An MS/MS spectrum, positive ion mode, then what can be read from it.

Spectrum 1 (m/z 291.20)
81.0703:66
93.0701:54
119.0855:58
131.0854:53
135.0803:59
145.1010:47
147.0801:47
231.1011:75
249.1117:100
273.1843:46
By mass alone: 81.0703 C6H9+. It comes off at 3.6 min.

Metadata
Organism: Euphorbiaceae
Instrument: Q-Exactive Plus
Study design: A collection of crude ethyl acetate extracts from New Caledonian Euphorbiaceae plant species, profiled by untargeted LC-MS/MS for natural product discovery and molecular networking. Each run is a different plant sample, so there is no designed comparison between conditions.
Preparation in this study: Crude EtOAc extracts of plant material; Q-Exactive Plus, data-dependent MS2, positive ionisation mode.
Method: Q-Exactive Plus, ddMS2, positive mode
Setting: New Caledonia
Extract: ethyl acetate
Material: plant crude extract
Title: New Caledonian Euphorbiaceae part1
MassIVE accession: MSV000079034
